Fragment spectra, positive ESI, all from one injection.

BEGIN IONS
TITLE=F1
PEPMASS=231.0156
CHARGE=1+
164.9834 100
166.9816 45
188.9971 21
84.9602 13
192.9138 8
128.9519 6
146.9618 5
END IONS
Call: Likely inorganic or metal-containing ion. Estimated probability 0.80. RT = 1.5 min

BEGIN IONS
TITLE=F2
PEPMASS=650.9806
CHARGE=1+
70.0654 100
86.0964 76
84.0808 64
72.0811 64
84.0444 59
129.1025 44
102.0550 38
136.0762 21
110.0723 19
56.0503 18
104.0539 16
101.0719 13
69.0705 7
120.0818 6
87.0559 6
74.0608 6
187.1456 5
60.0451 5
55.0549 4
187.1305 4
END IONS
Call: Fragments with one fitting formula: 136.0762 C8H10NO+, 129.1025 C6H13N2O+, 102.0550 C4H8NO2+, 101.0719 C4H9N2O+, 87.0559 C3H7N2O+, 86.0964 C5H12N+, 84.0808 C5H10N+, 84.0444 C4H6NO+, 74.0608 C3H8NO+, 72.0811 C4H10N+, 70.0654 C4H8N+, 69.0705 C5H9+, 56.0503 C3H6N+. Commonly read as 136.0762 (tyrosine immonium), 86.0964 (leucine or isoleucine immonium), 84.0808 (lysine or pipecolate immonium), though other structures fit. No confident formula. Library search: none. RT = 2.6 min

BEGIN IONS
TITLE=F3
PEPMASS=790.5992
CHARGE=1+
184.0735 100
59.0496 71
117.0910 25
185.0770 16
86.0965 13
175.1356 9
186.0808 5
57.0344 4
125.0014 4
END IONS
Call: Fragments with one fitting formula: 86.0965 C5H12N+, 59.0496 C3H7O+. No confident formula. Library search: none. RT = 3.5 min

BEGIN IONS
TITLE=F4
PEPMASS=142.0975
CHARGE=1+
100.0869 100 C4H10N3+ (loss of C2H2O)
59.0608 84 C2H7N2+ (loss of C4H5NO)
113.9637 46
118.9674 37
125.1074 35
84.0808 32 C5H10N+ (loss of CH2N2O)
83.0604 29 C4H7N2+ (loss of C2H5NO)
101.0710 29 C4H9N2O+ (loss of C2H3N)
98.0964 28
99.0552 26 C4H7N2O+ (loss of C2H5N)
72.0810 26 C4H10N+ (loss of C2H2N2O)
97.0760 25 C5H9N2+ (loss of CH3NO)
142.0973 24 C6H12N3O+ precursor
99.0916 24 C5H11N2+ (loss of HNCO)
56.0499 23 C3H6N+ (loss of C3H6N2O)
111.0917 23
60.0448 22 C2H6NO+ (loss of C4H6N2)
131.9744 22
116.9719 20
70.0654 19 C4H8N+ (loss of C2H4N2O)
98.0712 19 C4H8N3+ (loss of C2H4O)
72.9373 18
END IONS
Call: Likely formula C6H11N3O ([M+H]+, ion C6H12N3O+). Estimated probability 0.80. RT = 5.6 min

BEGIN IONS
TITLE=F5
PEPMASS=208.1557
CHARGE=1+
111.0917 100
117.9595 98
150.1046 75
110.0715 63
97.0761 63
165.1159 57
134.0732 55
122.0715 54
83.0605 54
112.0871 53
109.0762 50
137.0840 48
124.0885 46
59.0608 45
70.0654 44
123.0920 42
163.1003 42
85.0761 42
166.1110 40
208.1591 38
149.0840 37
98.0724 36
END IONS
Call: Tentative composition C10H18N5+. Some main peaks are unassigned, so the spectrum may be mixed. RT = 5.7 min

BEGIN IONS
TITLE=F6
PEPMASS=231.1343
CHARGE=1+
190.1117 100
231.1356 95 C11H15N6+ precursor
149.0822 91 C7H9N4+ (loss of C4H6N2)
148.0868 71 C8H10N3+ (loss of C3H5N3)
110.0714 69 C5H8N3+
151.0997 61
122.0715 59 C6H8N3+
112.0871 58 C5H10N3+
167.0065 56
189.1136 55 C10H13N4+ (loss of CH2N2)
109.0760 52 C6H9N2+
150.1045 48
163.0975 48 C8H11N4+ (loss of C3H4N2)
136.0870 47 C7H10N3+ (loss of C4H5N3)
175.0980 46 C9H11N4+ (loss of C2H4N2)
97.0761 39 C5H9N2+
111.0917 38 C6H11N2+
124.0872 38 C6H10N3+
83.0606 36 C4H7N2+
95.0604 35 C5H7N2+
165.0106 33
173.0824 31 C9H9N4+ (loss of C2H6N2)
END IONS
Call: Tentative composition C11H15N6+. Another ion of the same compound would help confirm this. Estimated probability 0.74. RT = 6.6 min

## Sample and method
MS platform: Q-Exactive
Study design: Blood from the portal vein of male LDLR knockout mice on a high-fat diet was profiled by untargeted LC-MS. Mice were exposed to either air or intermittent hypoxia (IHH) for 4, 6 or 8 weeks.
Run type: blank
Method: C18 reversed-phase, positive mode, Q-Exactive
Data set: Mouse Blood Metabolites
